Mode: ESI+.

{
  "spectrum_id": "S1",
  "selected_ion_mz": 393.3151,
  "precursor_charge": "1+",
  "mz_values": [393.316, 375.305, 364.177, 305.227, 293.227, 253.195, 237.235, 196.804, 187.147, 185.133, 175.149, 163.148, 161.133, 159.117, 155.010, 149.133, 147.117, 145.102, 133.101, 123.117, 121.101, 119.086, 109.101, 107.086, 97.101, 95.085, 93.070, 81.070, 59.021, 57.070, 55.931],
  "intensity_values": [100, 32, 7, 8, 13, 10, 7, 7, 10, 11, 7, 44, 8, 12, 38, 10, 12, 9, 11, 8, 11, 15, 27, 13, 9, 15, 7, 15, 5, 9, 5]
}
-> Tentative composition C28H41O+. (p = 0.80). Retention time: 365 s.
Fragment ions: 393.316 precursor | 375.305 C28H39+ loss of H2O | 305.227 C23H29+ loss of C5H12O | 293.227 C22H29+ | 253.195 C19H25+ | 187.147 C14H19+ | 185.133 C14H17+ | 175.149 C13H19+ | 163.148 C12H19+ | 161.133 C12H17+ | 159.117 C12H15+ | 149.133 C11H17+ | 147.117 C11H15+ | 145.102 C11H13+ | 133.101 C10H13+ | 123.117 C9H15+ | 121.101 C9H13+ | 119.086 C9H11+ | 109.101 C8H13+ | 107.086 C8H11+ | 97.101 C7H13+ | 95.085 C7H11+ | 93.070 C7H9+ | 81.070 C6H9+ | 57.070 C4H9+
Structure candidates, most likely first: C=C1CCC(O)CC1=CC=C1CCCC2(C)C1CCC2C(C)C=CC(C)(O)C(C)(C)O as [M+H-2H2O]+ (10%) | C=C1CCC(C)CC1=CC=C1CCCC2(C)C1CCC2C(C)C=CC(=O)C1CC1 as [M+H]+ (10%) | CCC#CC#CCC(C)C1CCC2C3CC=C4CC(O)CCC4(C)C3CCC12C as [M+H]+ (3%) | none of these (77%)

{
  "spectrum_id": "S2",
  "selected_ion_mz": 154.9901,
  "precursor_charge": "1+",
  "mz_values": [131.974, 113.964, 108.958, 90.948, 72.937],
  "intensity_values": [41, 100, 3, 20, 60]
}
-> Reads as inorganic or metal-containing ion. (p = 0.80). Retention time: 367 s.

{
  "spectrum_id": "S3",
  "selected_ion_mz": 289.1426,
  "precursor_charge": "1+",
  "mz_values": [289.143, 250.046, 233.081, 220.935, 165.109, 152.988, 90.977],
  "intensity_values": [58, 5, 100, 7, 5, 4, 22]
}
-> Composition C17H21O4+; not identified further. This scan alone may not settle the call. (p = 0.94). Retention time: 371 s.
Fragment ions: 289.143 precursor | 233.081 C13H13O4+ loss of C4H8
Structure candidates for C17H20O4 [M+H]+, most likely first: 2,6-dimethoxy-5-methyl-3-(3-methylbut-2-enyl)chromen-4-one, COc1ccc2oc(OC)c(CC=C(C)C)c(=O)c2c1C (8%) | CCCc1cc(=O)oc2cc(O)c3c(c12)OC(C)(C)CC3 (5%) | CCc1cc(=O)oc2c3c(cc(OC)c12)OC(C)(C)CC3 (5%) | none of these (82%)

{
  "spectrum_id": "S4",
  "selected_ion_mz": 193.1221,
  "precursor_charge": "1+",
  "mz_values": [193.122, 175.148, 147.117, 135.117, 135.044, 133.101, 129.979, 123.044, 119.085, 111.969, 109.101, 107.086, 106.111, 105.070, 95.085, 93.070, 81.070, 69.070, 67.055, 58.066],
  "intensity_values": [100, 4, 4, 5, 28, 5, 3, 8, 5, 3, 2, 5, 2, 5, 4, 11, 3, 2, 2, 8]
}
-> Ion C12H17O2+, likely [M+H]+ of C12H16O2; structure open. (p = 0.84). Retention time: 372 s.
Fragment ions: 193.122 precursor | 147.117 C11H15+ loss of CH2O2 | 135.117 C10H15+ loss of C2H2O2 | 135.044 C8H7O2+ loss of C4H10 | 133.101 C10H13+ loss of C2H4O2 | 123.044 C7H7O2+ loss of C5H10 | 119.085 C9H11+ loss of C3H6O2 | 109.101 C8H13+ loss of C4H4O2 | 107.086 C8H11+ loss of C4H6O2 | 105.070 C8H9+ loss of C4H8O2 | 95.085 C7H11+ loss of C5H6O2 | 93.070 C7H9+ | 81.070 C6H9+ | 69.070 C5H9+ | 67.055 C5H7+

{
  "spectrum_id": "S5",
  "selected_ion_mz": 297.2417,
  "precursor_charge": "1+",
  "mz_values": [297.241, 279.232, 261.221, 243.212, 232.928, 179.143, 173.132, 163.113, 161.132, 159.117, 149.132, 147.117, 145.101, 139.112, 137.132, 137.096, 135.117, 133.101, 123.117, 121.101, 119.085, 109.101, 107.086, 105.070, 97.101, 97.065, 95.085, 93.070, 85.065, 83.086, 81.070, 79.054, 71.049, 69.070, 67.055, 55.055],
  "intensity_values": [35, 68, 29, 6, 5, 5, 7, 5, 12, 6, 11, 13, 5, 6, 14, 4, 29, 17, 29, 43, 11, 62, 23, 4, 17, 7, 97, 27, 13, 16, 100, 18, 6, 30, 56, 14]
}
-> A weak lead: FA 18:1;O2, C18H34O4, [M+H-H2O]+. (p = 0.55). Retention time: 373 s.
Fragment ions: 297.241 precursor | 279.232 C18H31O2+ loss of H2O | 261.221 C18H29O+ loss of 2 H2O | 243.212 C18H27+ loss of 3 H2O | 179.143 C12H19O+ | 161.132 C12H17+ | 159.117 C12H15+ | 149.132 C11H17+ | 147.117 C11H15+ | 145.101 C11H13+ | 139.112 C9H15O+ | 137.132 C10H17+ | 137.096 C9H13O+ | 135.117 C10H15+ | 133.101 C10H13+ | 123.117 C9H15+ | 121.101 C9H13+ | 119.085 C9H11+ | 109.101 C8H13+ | 107.086 C8H11+ | 105.070 C8H9+ | 97.101 C7H13+ | 97.065 C6H9O+ | 95.085 C7H11+ | 93.070 C7H9+ | 85.065 C5H9O+ | 83.086 C6H11+ | 81.070 C6H9+ | 79.054 C6H7+ | 71.049 C4H7O+ | 69.070 C5H9+ | 67.055 C5H7+ | 55.055 C4H7+

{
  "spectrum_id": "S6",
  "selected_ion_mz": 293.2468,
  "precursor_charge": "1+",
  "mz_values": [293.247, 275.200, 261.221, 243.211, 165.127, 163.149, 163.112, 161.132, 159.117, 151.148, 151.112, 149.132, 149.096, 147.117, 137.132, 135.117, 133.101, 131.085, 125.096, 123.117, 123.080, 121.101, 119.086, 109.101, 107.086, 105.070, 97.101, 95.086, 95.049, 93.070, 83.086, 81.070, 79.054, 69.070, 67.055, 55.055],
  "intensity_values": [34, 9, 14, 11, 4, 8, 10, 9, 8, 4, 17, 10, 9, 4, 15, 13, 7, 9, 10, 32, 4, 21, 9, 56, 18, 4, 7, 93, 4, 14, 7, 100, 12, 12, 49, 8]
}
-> A weak lead: FA 18:3 methyl ester, C19H32O2, [M+H]+. (p = 0.84). Retention time: 373 s.
Fragment ions: 293.247 precursor | 261.221 C18H29O+ loss of CH4O | 243.211 C18H27+ loss of CH6O2 | 163.149 C12H19+ | 163.112 C11H15O+ | 161.132 C12H17+ | 159.117 C12H15+ | 151.148 C11H19+ | 151.112 C10H15O+ | 149.132 C11H17+ | 149.096 C10H13O+ | 147.117 C11H15+ | 137.132 C10H17+ | 135.117 C10H15+ | 133.101 C10H13+ | 131.085 C10H11+ | 125.096 C8H13O+ | 123.117 C9H15+ | 121.101 C9H13+ | 119.086 C9H11+ | 109.101 C8H13+ | 107.086 C8H11+ | 97.101 C7H13+ | 95.086 C7H11+ | 93.070 C7H9+ | 83.086 C6H11+ | 81.070 C6H9+ | 79.054 C6H7+ | 69.070 C5H9+ | 67.055 C5H7+ | 55.055 C4H7+

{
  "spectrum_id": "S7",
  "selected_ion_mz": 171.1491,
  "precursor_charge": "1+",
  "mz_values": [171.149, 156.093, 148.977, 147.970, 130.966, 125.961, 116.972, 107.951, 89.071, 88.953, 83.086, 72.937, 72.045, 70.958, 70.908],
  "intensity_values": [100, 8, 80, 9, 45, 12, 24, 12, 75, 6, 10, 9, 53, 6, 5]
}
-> Tentative composition C9H19N2O+. Retention time: 377 s.

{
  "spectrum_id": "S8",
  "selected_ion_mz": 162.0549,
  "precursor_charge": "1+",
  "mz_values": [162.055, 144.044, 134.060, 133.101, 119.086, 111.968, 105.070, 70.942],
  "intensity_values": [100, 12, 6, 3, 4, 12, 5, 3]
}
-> Ion C9H8NO2+, likely [M+H]+ of C9H7NO2; structure open. Retention time: 377 s.

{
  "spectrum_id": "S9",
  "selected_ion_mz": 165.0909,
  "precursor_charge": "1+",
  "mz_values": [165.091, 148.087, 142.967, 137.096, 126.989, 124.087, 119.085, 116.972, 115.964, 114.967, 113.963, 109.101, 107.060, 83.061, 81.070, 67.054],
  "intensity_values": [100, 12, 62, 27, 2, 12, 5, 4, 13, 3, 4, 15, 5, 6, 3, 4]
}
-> Composition C10H13O2+; not identified further. Retention time: 378 s.

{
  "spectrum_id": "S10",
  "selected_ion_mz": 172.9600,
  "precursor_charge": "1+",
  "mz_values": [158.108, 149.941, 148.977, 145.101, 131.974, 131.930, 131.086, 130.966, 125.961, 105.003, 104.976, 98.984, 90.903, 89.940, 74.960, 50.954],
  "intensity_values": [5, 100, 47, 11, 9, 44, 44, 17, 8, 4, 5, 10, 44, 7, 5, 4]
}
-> Reads as inorganic or metal-containing ion. (p = 0.80). Retention time: 378 s.

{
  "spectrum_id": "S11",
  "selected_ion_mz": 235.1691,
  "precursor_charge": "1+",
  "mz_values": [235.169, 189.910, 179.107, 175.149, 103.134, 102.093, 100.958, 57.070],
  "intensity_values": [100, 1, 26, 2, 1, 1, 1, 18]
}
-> [M+H]+ of C15H22O2, probably 3,5-Ditert-butyl-4-hydroxybenzaldehyde, CC(C)(C)c1cc(C=O)cc(C(C)(C)C)c1O. (p = 0.87). Retention time: 380 s.
Fragment ions: 235.169 precursor | 179.107 C11H15O2+ loss of C4H8 | 175.149 C13H19+ loss of C2H4O2 | 57.070 C4H9+
Structure candidates for C15H22O2 [M+H]+, most likely first: 3,5-Ditert-butyl-4-hydroxybenzaldehyde, CC(C)(C)c1cc(C=O)cc(C(C)(C)C)c1O (87%) | 3,5-Di-tert-butylsalicylaldehyde, CC(C)(C)c1cc(C=O)c(O)c(C(C)(C)C)c1 (6%) | none of these (7%)

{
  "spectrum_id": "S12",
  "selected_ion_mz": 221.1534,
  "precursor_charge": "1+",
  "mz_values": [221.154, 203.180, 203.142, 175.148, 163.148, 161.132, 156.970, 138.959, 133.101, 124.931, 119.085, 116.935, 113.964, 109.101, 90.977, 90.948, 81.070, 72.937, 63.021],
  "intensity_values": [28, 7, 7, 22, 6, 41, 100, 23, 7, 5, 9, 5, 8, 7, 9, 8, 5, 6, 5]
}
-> Tentative composition C14H21O2+. Some main peaks are unassigned, so the spectrum may be mixed. Retention time: 382 s.

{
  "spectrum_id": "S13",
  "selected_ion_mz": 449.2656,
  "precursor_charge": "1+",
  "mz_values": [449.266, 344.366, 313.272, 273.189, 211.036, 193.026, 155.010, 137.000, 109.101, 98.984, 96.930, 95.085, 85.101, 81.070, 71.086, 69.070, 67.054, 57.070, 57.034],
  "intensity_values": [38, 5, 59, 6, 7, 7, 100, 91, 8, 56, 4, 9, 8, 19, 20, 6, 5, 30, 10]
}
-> By mass alone: 109.101 C8H13+, 95.085 C7H11+, 85.101 C6H13+, 81.070 C6H9+, 71.086 C5H11+, 69.070 C5H9+, 67.054 C5H7+, 57.070 C4H9+, 57.034 C3H5O+. No confident formula. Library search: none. Retention time: 382 s.

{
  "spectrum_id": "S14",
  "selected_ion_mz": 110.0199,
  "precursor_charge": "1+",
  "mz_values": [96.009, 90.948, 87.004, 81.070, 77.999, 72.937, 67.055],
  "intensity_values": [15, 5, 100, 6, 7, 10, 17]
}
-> No confident formula. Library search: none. Retention time: 383 s.

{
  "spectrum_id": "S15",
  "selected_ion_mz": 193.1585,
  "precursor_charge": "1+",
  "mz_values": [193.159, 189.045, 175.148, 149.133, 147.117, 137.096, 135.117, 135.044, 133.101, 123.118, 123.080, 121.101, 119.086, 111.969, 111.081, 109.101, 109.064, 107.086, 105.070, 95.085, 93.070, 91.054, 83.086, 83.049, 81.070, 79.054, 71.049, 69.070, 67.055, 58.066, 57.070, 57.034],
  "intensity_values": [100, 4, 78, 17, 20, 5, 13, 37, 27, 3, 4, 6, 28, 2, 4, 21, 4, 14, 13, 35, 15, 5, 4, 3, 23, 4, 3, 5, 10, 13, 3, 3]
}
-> Ion C13H21O+, likely [M+H]+ of C13H20O; structure open. (p = 0.81). Retention time: 387 s.
Fragment ions: 193.159 precursor | 175.148 C13H19+ loss of H2O | 149.133 C11H17+ loss of C2H4O | 147.117 C11H15+ loss of C2H6O | 137.096 C9H13O+ loss of C4H8 | 135.117 C10H15+ loss of C3H6O | 133.101 C10H13+ loss of C3H8O | 123.080 C8H11O+ loss of C5H10 | 121.101 C9H13+ loss of C4H8O | 119.086 C9H11+ loss of C4H10O | 111.081 C7H11O+ loss of C6H10 | 109.101 C8H13+ loss of C5H8O | 109.064 C7H9O+ loss of C6H12 | 107.086 C8H11+ loss of C5H10O | 105.070 C8H9+ loss of C5H12O | 95.085 C7H11+ loss of C6H10O | 93.070 C7H9+ | 91.054 C7H7+ | 83.086 C6H11+ | 81.070 C6H9+ | 79.054 C6H7+ | 69.070 C5H9+ | 67.055 C5H7+ | 57.070 C4H9+

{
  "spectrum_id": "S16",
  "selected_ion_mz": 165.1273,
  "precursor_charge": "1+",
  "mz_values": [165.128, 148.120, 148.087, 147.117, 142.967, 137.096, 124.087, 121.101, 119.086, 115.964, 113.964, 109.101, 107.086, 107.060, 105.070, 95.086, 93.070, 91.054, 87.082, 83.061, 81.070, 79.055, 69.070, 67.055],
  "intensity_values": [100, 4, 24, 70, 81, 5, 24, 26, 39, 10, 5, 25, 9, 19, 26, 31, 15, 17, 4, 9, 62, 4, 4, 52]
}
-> Composition C11H17O+; not identified further. (p = 1.00). Retention time: 387 s.
Fragment ions: 165.128 precursor | 147.117 C11H15+ loss of H2O | 137.096 C9H13O+ loss of C2H4 | 121.101 C9H13+ loss of C2H4O | 119.086 C9H11+ loss of C2H6O | 109.101 C8H13+ loss of C3H4O | 107.086 C8H11+ loss of C3H6O | 105.070 C8H9+ loss of C3H8O | 95.086 C7H11+ loss of C4H6O | 93.070 C7H9+ loss of C4H8O | 91.054 C7H7+ loss of C4H10O | 81.070 C6H9+ loss of C5H8O | 79.055 C6H7+ loss of C5H10O | 69.070 C5H9+ loss of C6H8O | 67.055 C5H7+ loss of C6H10O

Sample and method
Species: Mus musculus
Mass spectrometer: Q Exactive
Material: feces
Time: day 48
Latitude and longitude as deposited: 40.10 N, 107.25 W
Social defeat: SHC
Strain: C57BL/6N
Method: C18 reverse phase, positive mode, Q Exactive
Treatment: vehicle (borate-buffered saline)
Setting: chronic disruption of rhythms
Dataset: ONR Primary - Stool
MassIVE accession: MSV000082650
